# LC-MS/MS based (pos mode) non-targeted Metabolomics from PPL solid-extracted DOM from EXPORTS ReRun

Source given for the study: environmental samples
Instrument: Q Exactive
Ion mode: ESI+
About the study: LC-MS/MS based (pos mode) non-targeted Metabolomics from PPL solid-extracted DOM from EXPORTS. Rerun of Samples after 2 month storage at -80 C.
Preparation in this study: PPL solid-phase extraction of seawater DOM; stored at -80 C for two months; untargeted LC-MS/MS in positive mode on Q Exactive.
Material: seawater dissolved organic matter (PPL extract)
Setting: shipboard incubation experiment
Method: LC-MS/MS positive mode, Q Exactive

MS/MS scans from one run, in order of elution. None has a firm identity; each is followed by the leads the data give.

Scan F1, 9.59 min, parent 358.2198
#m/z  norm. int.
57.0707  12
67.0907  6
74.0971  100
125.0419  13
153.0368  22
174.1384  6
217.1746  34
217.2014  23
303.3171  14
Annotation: Precursor loses C2H8NO4P to 217.2014. By mass alone: 74.0971 C4H12N+.

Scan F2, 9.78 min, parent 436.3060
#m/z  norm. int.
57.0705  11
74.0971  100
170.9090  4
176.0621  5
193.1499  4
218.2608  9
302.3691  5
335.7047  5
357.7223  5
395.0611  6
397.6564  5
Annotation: Best ion formula, uncertain: C25H42NO5+. Another ion of the same compound would help confirm this.
Peak assignments: 57.0705 C4H9+

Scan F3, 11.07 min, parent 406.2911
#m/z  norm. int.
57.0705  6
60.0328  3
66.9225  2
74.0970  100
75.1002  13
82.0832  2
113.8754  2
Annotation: By mass alone: 74.0970 C4H12N+, 57.0705 C4H9+.

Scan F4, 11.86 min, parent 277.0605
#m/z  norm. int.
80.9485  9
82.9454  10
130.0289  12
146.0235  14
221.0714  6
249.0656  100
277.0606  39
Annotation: Best ion formula, uncertain: C16H9N2O3+.
Peak assignments: 221.0714 C14H9N2O+ (C2O2 lost) | 249.0656 C15H9N2O2+ (CO lost) | 277.0606 precursor

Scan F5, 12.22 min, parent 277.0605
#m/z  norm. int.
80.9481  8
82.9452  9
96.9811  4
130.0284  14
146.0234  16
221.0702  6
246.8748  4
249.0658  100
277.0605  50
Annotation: Best ion formula, uncertain: C16H9N2O3+.
Peak assignments: 249.0658 C15H9N2O2+ (CO lost) | 277.0605 precursor

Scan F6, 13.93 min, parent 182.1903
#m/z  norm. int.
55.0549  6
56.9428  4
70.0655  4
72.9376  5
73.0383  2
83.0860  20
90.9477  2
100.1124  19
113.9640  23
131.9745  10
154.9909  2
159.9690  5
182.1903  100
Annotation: Best ion formula, uncertain: C12H24N+.
Peak assignments: 55.0549 C4H7+ (C8H17N lost) | 70.0655 C4H8N+ (C8H16 lost) | 83.0860 C6H11+ (C6H13N lost) | 100.1124 C6H14N+ (C6H10 lost) | 182.1903 precursor
